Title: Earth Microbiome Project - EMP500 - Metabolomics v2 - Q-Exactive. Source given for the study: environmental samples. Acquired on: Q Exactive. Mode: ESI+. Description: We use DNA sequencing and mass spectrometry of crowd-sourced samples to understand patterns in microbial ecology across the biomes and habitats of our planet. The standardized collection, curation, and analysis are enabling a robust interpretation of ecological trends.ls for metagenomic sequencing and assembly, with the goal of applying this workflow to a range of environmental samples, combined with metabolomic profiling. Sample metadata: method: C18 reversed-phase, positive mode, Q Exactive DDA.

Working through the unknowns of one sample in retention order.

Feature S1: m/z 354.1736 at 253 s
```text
(354.1721 | 4511) [precursor],
(229.1587 | 8354) [C16H21O+],
(211.1481 | 9999) [C16H19+],
(208.0637 | 1610) [C7H14NO4S+],
(187.1480 | 4360) [C14H19+],
(169.1010 | 3781) [C13H13+],
(145.1012 | 1673) [C11H13+],
(126.0219 | 9730) [C2H8NO3S+],
(119.0854 | 2632) [C9H11+],
(105.0699 | 1826) [C8H9+]
```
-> Ion formula probably C18H28NO4S+. This scan alone may not settle the call.

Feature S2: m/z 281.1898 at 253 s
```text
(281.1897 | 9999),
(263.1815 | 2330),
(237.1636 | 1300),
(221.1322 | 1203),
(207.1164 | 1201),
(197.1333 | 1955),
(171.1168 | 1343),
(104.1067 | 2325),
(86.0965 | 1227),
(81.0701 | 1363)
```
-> Low-mass fragments fit 171.1168 C13H15+, 104.1067 C5H14NO+, 86.0965 C5H12N+, 81.0701 C6H9+.

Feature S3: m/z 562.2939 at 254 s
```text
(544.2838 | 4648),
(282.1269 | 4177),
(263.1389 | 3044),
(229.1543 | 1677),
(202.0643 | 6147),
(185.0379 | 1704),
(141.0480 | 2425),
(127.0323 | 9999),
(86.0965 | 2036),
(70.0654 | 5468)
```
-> Neutral losses: H2O to 544.2838. Candidate ion formulas, none certain: C29H44N3O6S+, score 0.59. If right, neutral C29H43N3O6S, [M+H]+. If C29H44N3O6S+: assigned ions: 544.2838 C29H42N3O5S+, 263.1389 C14H19N2O3+, 229.1543 C11H21N2O3+, 141.0480 C6H9N2S+, 127.0323 C5H7N2S+, 86.0965 C5H12N+, 70.0654 C4H8N+.

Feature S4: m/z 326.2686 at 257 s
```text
(308.2583 | 9999) [C19H34NO2+ loss of H2O],
(290.2476 | 1241) [C19H32NO+ loss of 2 H2O],
(181.1585 | 1299) [C12H21O+],
(112.0757 | 1310) [C6H10NO+],
(97.1012 | 1835) [C7H13+],
(94.0651 | 1484) [C6H8N+],
(93.0699 | 1200) [C7H9+],
(83.0856 | 1278) [C6H11+],
(82.0653 | 6240) [C5H8N+],
(81.0700 | 1085) [C6H9+]
```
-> Tentatively the lipid SPB 19:3;O3 (C19H35NO3, [M+H]+).

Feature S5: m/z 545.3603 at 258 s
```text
(464.2830 | 9999) [C26H42NO4S+ loss of C2H11NO2],
(339.2686 | 1304),
(321.2588 | 945),
(215.1789 | 1117) [C16H23+],
(208.0640 | 827) [C7H14NO4S+],
(202.0647 | 1234) [C15H8N+],
(201.1631 | 1443) [C15H21+],
(127.0324 | 897) [C5H7N2S+],
(126.0219 | 2746) [C2H8NO3S+],
(86.0965 | 1167) [C5H12N+]
```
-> Ion C28H53N2O6S+, likely [M+NH4]+ of C28H49NO6S; structure open. Class: Steroids and steroid derivatives.
Chance of each structure for C28H49NO6S [M+NH4]+: CCOC1CCC2(C)C(C1)CC(O)C1C2CCC2(C)C(C(C)CCC(=O)NCCS(=O)(=O)O)CCC12: 7% | CCOC1CC2CC(O)CCC2(C)C2CCC3(C)C(C(C)CCC(=O)NCCS(=O)(=O)O)CCC3C12: 6% | CCOS(=O)(=O)CCNC(=O)CCC(C)C1CCC2C3C(O)CC4CC(O)CCC4(C)C3CCC12C: 5% | COC1CCC2(C)C(C1)CC(OC)C1C2CCC2(C)C(C(C)CCC(=O)NCCS(=O)(=O)O)CCC12: 3% | not listed: 79%

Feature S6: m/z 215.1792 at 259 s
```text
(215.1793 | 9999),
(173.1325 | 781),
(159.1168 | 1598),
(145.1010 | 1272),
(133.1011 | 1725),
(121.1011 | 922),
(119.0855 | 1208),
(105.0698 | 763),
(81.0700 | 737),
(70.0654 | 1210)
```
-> Neutral losses: C3H6 to 173.1325, C4H8 to 159.1168. Low-mass fragments fit 173.1325 C13H17+, 159.1168 C12H15+, 145.1010 C11H13+, 133.1011 C10H13+, 121.1011 C9H13+, 119.0855 C9H11+, 105.0698 C8H9+, 81.0700 C6H9+.

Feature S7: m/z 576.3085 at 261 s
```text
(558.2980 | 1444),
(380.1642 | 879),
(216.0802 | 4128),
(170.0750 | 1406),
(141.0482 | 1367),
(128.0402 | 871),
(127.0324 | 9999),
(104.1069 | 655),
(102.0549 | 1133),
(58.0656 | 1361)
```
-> Neutral losses: H2O to 558.2980. Low-mass fragments fit 104.1069 C5H14NO+, 102.0549 C4H8NO2+, 58.0656 C3H8N+.

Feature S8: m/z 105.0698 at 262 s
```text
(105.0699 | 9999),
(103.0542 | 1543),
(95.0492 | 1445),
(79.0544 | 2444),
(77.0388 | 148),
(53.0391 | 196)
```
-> Composition C8H9+; not identified further.

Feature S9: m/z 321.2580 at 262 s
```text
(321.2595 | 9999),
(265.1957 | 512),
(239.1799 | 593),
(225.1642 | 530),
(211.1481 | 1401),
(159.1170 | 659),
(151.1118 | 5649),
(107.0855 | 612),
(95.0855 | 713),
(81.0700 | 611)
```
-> Low-mass fragments fit 159.1170 C12H15+, 107.0855 C8H11+, 95.0855 C7H11+, 81.0700 C6H9+.

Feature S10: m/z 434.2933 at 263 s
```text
(416.2831 | 2254) [C22H42NO4S+ loss of H2O],
(152.0487 | 1883),
(126.0219 | 9999) [C2H8NO3S+],
(123.1168 | 1557) [C9H15+],
(109.1013 | 1215) [C8H13+],
(97.1012 | 1061) [C7H13+],
(95.0856 | 1236) [C7H11+],
(83.0855 | 1213) [C6H11+],
(81.0700 | 1263) [C6H9+],
(69.0703 | 1932) [C5H9+]
```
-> Tentatively the lipid FA 20:1;O amide of taurine (C22H43NO5S, [M+H]+).

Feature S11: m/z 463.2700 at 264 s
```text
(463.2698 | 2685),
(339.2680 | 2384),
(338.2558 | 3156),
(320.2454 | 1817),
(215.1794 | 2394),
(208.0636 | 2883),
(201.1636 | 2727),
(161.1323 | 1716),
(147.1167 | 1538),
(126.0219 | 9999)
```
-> Low-mass fragments fit 161.1323 C12H17+, 147.1167 C11H15+.

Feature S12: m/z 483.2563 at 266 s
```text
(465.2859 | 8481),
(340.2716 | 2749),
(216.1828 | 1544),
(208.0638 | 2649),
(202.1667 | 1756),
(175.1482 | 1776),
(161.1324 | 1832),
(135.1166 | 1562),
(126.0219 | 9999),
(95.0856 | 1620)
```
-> Low-mass fragments fit 161.1324 C12H17+, 135.1166 C10H15+, 95.0856 C7H11+.

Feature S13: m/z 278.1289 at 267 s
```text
(278.1287 | 5385) [precursor],
(261.2216 | 918),
(200.0819 | 1700) [C11H10N3O+ loss of C6H6],
(107.0854 | 612) [C8H11+],
(97.1012 | 2068),
(83.0856 | 984),
(82.0653 | 9999) [C5H8N+],
(81.0699 | 735) [C6H9+],
(69.0702 | 628) [C5H9+],
(57.0703 | 604) [C4H9+]
```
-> Ion formula probably C17H16N3O+.
Chance of each structure for C17H15N3O [M+H]+: 4-(3-naphthalen-1-yl-1,2,4-oxadiazol-5-yl)pentanenitrile, CC(CCC#N)c1nc(-c2cccc3ccccc23)no1: 9% | 4-(3-naphthalen-2-yl-1,2,4-oxadiazol-5-yl)pentanenitrile, CC(CCC#N)c1nc(-c2ccc3ccccc3c2)no1: 5% | not listed: 86%

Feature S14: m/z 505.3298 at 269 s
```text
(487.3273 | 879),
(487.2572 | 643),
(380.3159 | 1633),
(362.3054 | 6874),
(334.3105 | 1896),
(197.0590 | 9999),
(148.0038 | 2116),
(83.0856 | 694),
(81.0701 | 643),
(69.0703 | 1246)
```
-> Low-mass fragments fit 83.0856 C6H11+, 81.0701 C6H9+, 69.0703 C5H9+.

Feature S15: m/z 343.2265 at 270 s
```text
(343.2266 | 9999) [precursor],
(325.2155 | 5317) [C22H29O2+ loss of H2O],
(202.0862 | 3564),
(145.1011 | 2981) [C11H13+],
(131.0854 | 3164) [C10H11+],
(119.0855 | 2981) [C9H11+],
(117.0699 | 2815) [C9H9+],
(109.0648 | 2780) [C7H9O+],
(93.0699 | 3217) [C7H9+],
(81.0700 | 3554) [C6H9+ from *C(C)CC#CC]
```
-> [M+H-H2O]+ of C22H32O4, probably Iloprost, CC#CCC(C)C(O)C=CC1C(O)CC2CC(=CCCCC(=O)O)CC21.
Chance of each structure for C22H32O4 [M+H-H2O]+: Iloprost, CC#CCC(C)C(O)C=CC1C(O)CC2CC(=CCCCC(=O)O)CC21: 80% | not listed: 20%

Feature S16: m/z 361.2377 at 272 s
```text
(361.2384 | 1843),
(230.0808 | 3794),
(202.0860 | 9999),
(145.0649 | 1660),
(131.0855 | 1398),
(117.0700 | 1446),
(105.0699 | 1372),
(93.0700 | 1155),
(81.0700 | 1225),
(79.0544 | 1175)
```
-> Ion C22H33O4+, likely [M+H]+ of C22H32O4; structure open.

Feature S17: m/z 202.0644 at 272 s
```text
(202.0644 | 9999) [precursor],
(185.0379 | 4357) [C7H9N2O2S+ loss of NH3],
(160.1201 | 578),
(156.0587 | 2098) [C6H10N3S+ loss of CH2O2],
(146.1043 | 758),
(141.0480 | 6201) [C6H9N2S+ loss of CH3NO2],
(139.0327 | 856) [C6H7N2S+ loss of CH5NO2],
(129.0478 | 572) [C5H9N2S+ loss of C2H3NO2],
(128.0402 | 6718),
(117.0699 | 2261)
```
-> Tentatively Ovothiol A, Cn1cnc(S)c1CC(N)C(=O)O (C7H11N3O2S, [M+H]+). Class: Carboxylic acids and derivatives.
Chance of each structure for C7H11N3O2S [M+H]+: Ovothiol A, Cn1cnc(S)c1CC(N)C(=O)O: 52% | Cn1cnc(CC(N)C(=O)O)c1S: 9% | Cn1c(CC(N)C(=O)O)c[nH]c1=S: 5% | not listed: 34%

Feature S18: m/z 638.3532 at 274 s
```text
(462.3209 | 5229) [C27H44NO5+],
(444.3108 | 5058) [C27H42NO4+],
(131.0856 | 1492) [C10H11+],
(95.0855 | 2071) [C7H11+],
(93.0699 | 2097) [C7H9+],
(91.0542 | 1861) [C7H7+],
(85.0285 | 9999) [C4H5O2+],
(79.0544 | 1672) [C6H7+],
(67.0546 | 1726) [C5H7+],
(60.0812 | 3217) [C3H10N+]
```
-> Ion C33H52NO11+, likely [M+H]+ of C33H51NO11; structure open.

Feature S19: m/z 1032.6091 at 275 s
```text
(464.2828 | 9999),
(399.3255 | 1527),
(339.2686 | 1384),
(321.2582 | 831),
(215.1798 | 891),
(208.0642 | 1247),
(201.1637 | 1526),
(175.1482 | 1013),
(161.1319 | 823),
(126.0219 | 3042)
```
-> Unassigned.

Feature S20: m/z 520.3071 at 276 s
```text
(502.2997 | 8730) [C29H44NO4S+ loss of H2O],
(377.2838 | 7944) [C27H37O+],
(349.2885 | 4934) [C26H37+],
(279.2108 | 3603) [C21H27+],
(267.2104 | 9999) [C20H27+],
(159.1169 | 4975) [C12H15+],
(148.0037 | 3122),
(145.1012 | 5781) [C11H13+],
(126.0219 | 3774) [C2H8NO3S+],
(95.0856 | 3794) [C7H11+]
```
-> Ion formula probably C29H46NO5S+. Another ion of the same compound would help confirm this.

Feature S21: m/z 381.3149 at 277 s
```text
(381.3152 | 9999) [precursor],
(161.1326 | 2483) [C12H17+],
(159.1169 | 2135) [C12H15+],
(145.1011 | 2193) [C11H13+],
(119.0855 | 2098) [C9H11+],
(109.1012 | 2519) [C8H13+],
(107.0855 | 1955) [C8H11+],
(95.0855 | 2959) [C7H11+],
(85.0285 | 2529),
(81.0700 | 2507) [C6H9+]
```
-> Ion formula probably C27H41O+. Possibly formed in the source.

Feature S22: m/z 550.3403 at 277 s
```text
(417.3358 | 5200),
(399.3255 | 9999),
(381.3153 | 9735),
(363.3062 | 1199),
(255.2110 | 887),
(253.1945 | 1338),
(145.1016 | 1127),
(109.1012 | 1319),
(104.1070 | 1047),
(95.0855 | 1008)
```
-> Ion C27H52NO8S+, likely [M+NH4]+ of C27H48O8S; structure open.

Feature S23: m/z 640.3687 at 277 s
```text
(464.3369 | 7778) [C27H46NO5+],
(119.0855 | 1258) [C9H11+],
(107.0855 | 1338) [C8H11+],
(95.0856 | 1776) [C7H11+],
(93.0699 | 1900) [C7H9+],
(85.0285 | 9999) [C4H5O2+],
(81.0700 | 2417) [C6H9+],
(79.0544 | 1237) [C6H7+],
(67.0546 | 1454) [C5H7+],
(60.0812 | 2805) [C3H10N+]
```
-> Ion C33H54NO11+, likely [M+H]+ of C33H53NO11; structure open.
Chance of each structure for C33H53NO11 [M+H]+: C[N+](C)(C)CC(CC(=O)[O-])OC(=O)CCCC=CCC=CCC=CCC=CCCCCCOC1OC(C(=O)O)C(O)C(O)C1O (in silico): 14% | not listed: 86%

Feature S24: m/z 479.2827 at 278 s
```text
(399.3256 | 9999) [C27H43O2+ loss of SO3],
(381.3150 | 6860) [C27H41O+ loss of H2O4S],
(363.3046 | 1466),
(253.1950 | 1457) [C19H25+],
(213.1636 | 1686) [C16H21+],
(159.1169 | 1836) [C12H15+],
(145.1011 | 2007) [C11H13+],
(109.1012 | 1981) [C8H13+],
(107.0855 | 1678) [C8H11+],
(81.0701 | 1930) [C6H9+]
```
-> Ion C27H43O5S+, likely [M+H-2H2O]+ of C27H46O7S; structure open. Class: Steroids and steroid derivatives.

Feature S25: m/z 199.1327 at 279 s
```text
(181.1223 | 3799) [C11H17O2+ loss of H2O],
(171.1167 | 5480),
(163.1115 | 2249) [C11H15O+ loss of 2 H2O],
(158.1538 | 9999),
(157.1012 | 9512),
(155.0853 | 3834),
(143.0855 | 7874),
(129.0698 | 5324) [C10H9+ loss of CH10O3],
(111.0441 | 8961) [C6H7O2+ loss of C5H12O],
(93.0698 | 2157) [C7H9+]
```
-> Composition C11H19O3+; not identified further.

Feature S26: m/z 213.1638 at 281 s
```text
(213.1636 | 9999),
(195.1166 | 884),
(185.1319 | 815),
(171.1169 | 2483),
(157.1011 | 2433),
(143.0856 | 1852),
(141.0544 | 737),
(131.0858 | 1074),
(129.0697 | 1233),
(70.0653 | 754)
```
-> Neutral losses: C2H4 to 185.1319, C3H6 to 171.1169, C4H8 to 157.1011. Low-mass fragments fit 171.1169 C13H15+, 157.1011 C12H13+, 143.0856 C11H11+, 131.0858 C10H11+, 129.0697 C10H9+.

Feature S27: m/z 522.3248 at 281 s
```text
(504.3246 | 1260),
(486.2645 | 3215),
(379.2992 | 1206) [C27H39O+],
(253.1949 | 562) [C19H25+],
(159.1168 | 896) [C12H15+],
(148.0038 | 9999),
(145.1012 | 1041) [C11H13+],
(126.0219 | 1644) [C2H8NO3S+],
(97.1012 | 420) [C7H13+]
```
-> Ion C29H48NO5S+, likely [M+H-2H2O]+ of C29H51NO7S; structure open. Class: Steroids and steroid derivatives. This scan alone may not settle the call.
Chance of each structure for C29H51NO7S [M+H-2H2O]+: CC(CCC(O)C(C)C(=O)NCCS(=O)(=O)O)C1CCC2C3C(O)CC4CC(O)CCC4(C)C3CCC12C (in silico): 10% | not listed: 90%

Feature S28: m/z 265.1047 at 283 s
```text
(265.1045 | 9999) [precursor],
(195.1165 | 914),
(181.1010 | 929),
(135.1168 | 673) [C10H15+],
(121.1010 | 751) [C9H13+],
(109.1014 | 608) [C8H13+],
(107.0855 | 801) [C8H11+],
(95.0854 | 1348) [C7H11+],
(81.0700 | 1931) [C6H9+],
(67.0546 | 1108) [C5H7+]
```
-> Ion C12H18NaO5+, likely [M+Na]+ of C12H18O5; structure open.

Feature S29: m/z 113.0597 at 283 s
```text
(113.0596 | 1339) [precursor],
(90.9477 | 640),
(72.9374 | 1122),
(55.0183 | 9999) [C3H3O+ loss of C3H6O]
```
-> Ion C6H9O2+, likely [M+H]+ of C6H8O2; structure open. This scan alone may not settle the call.
Chance of each structure for C6H8O2 [M+H]+: 2-(Methoxymethyl)furan, COCc1ccco1: 15% | 4-methoxy-4H-pyran, COC1C=COC=C1: 4% | 3-methoxy-2-methylfuran, COc1ccoc1C: 3% | not listed: 78%

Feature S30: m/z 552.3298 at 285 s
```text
(552.3273 | 953) [precursor],
(516.3142 | 518),
(335.2730 | 627) [C25H35+],
(255.2104 | 439) [C19H27+],
(253.1946 | 1011) [C19H25+],
(184.0737 | 1485) [C5H15NO4P+],
(126.0219 | 566),
(109.1010 | 755) [C8H13+],
(104.1069 | 9999) [C5H14NO+],
(86.0965 | 1546) [C5H12N+]
```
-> Ion formula probably C26H51NO9P+. Another ion of the same compound would help confirm this.

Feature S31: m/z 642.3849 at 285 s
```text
(642.3807 | 951) [precursor],
(466.3523 | 7821) [C27H48NO5+],
(144.1020 | 991) [C7H14NO2+],
(121.1010 | 900) [C9H13+],
(95.0855 | 1412) [C7H11+],
(93.0699 | 1074) [C7H9+],
(85.0285 | 9999) [C4H5O2+],
(81.0700 | 1915) [C6H9+],
(67.0545 | 1594) [C5H7+],
(60.0812 | 2590) [C3H10N+]
```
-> Ion C33H56NO11+, likely [M+H]+ of C33H55NO11; structure open.

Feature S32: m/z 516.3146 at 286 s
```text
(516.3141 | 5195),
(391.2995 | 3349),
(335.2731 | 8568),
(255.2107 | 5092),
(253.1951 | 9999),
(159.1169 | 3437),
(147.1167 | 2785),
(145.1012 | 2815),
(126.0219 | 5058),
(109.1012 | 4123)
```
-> Candidate ion formulas, none certain: C30H46NO4S+, score 0.82. If C30H46NO4S+: fragments: 391.2995 C28H39O+, 335.2731 C25H35+, 255.2107 C19H27+, 253.1951 C19H25+, 159.1169 C12H15+, 147.1167 C11H15+, 145.1012 C11H13+, 126.0219 C2H8NO3S+, 109.1012 C8H13+.

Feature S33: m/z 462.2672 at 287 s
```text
(462.2672 | 7987) [precursor],
(337.2525 | 8349) [C24H33O+],
(319.2419 | 5170) [C24H31+],
(227.1432 | 3344) [C16H19O+],
(213.1635 | 2127) [C16H21+],
(209.1324 | 4243) [C16H17+],
(208.0637 | 2939) [C7H14NO4S+],
(199.1479 | 2517) [C15H19+],
(159.1168 | 2098) [C12H15+],
(126.0219 | 9999) [C2H8NO3S+]
```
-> Ion formula probably C26H40NO4S+.

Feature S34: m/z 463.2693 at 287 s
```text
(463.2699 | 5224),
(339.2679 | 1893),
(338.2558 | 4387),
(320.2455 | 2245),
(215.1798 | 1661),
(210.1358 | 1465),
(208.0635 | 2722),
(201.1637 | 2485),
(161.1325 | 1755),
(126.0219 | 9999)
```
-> Low-mass fragments fit 161.1325 C12H17+.
